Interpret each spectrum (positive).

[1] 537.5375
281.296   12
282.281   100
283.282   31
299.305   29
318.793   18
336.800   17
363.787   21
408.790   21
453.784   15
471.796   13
The ion is C34H69N2O2+. RT = 10.6 min

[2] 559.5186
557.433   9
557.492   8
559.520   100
The ion is C34H68N2NaO2+. Another ion of the same compound would help confirm this. RT = 10.9 min

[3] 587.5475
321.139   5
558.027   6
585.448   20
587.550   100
Reads as inorganic or metal-containing ion. A better scan would help confirm this. RT = 11.1 min

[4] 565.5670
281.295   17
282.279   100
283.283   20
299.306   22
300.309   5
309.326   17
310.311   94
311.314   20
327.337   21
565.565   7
Likely N-[2-(hexadecanoylamino)ethyl]octadecanamide, CCCCCCCCCCCCCCCCCC(=O)NCCNC(=O)CCCCCCCCCCCCCCC or a close isomer (C36H72N2O2, [M+H]+). Class: Fatty Acyls. RT = 10.1 min.
Peaks: 281.295 C18H37N2+; 282.279 C18H36NO+; 299.306 C18H39N2O+; 309.326 C20H41N2+; 310.311 C20H40NO+; 327.337 C20H43N2O+; 565.565 C36H73N2O2+ (precursor)
Chance of each structure for C36H72N2O2 [M+H]+: N-[2-(hexadecanoylamino)ethyl]octadecanamide, CCCCCCCCCCCCCCCCCC(=O)NCCNC(=O)CCCCCCCCCCCCCCC 73%; something else 27%

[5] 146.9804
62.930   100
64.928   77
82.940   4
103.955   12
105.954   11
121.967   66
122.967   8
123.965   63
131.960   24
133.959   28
Reads as inorganic or metal-containing ion. RT = 11.5 min

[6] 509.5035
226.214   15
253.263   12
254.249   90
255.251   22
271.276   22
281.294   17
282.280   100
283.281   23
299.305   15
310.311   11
[M+H]+ of C32H64N2O2; a weak lead is N-[2-(tetradecanoylamino)ethyl]hexadecanamide, CCCCCCCCCCCCCCCC(=O)NCCNC(=O)CCCCCCCCCCCCC or something close to it. A better scan would help confirm this. RT = 10.7 min.
Peaks: 254.249 C16H32NO+; 271.276 C16H35N2O+; 282.280 C18H36NO+; 299.305 C18H39N2O+; 310.311 C20H40NO+
Chance of each structure for C32H64N2O2 [M+H]+: N-[2-(tetradecanoylamino)ethyl]hexadecanamide, CCCCCCCCCCCCCCCC(=O)NCCNC(=O)CCCCCCCCCCCCC 62%; something else 38%

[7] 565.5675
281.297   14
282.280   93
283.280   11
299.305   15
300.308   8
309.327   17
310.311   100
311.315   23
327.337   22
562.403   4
Likely N-[2-(hexadecanoylamino)ethyl]octadecanamide, CCCCCCCCCCCCCCCCCC(=O)NCCNC(=O)CCCCCCCCCCCCCCC or a close isomer (C36H72N2O2, [M+H]+). Class: Fatty Acyls. RT = 10.7 min.
Peaks: 281.297 C18H37N2+; 282.280 C18H36NO+; 309.327 C20H41N2+; 310.311 C20H40NO+; 327.337 C20H43N2O+
Chance of each structure for C36H72N2O2 [M+H]+: N-[2-(hexadecanoylamino)ethyl]octadecanamide, CCCCCCCCCCCCCCCCCC(=O)NCCNC(=O)CCCCCCCCCCCCCCC 73%; something else 27%

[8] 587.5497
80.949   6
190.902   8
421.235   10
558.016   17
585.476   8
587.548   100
The ion is C36H72N2NaO2+. Another ion of the same compound would help confirm this. RT = 10.7 min

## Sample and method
Species: Acinonyx jubatus
Instrument: maXis
This injection: material: feces; method: C18 UHPLC, maXis Q-TOF, positive mode; extract: 50% methanol; treatment: diet transition phase 2
Title: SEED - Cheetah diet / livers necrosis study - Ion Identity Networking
Keywords: cheetah, liver, diet, food, fecal
MassIVE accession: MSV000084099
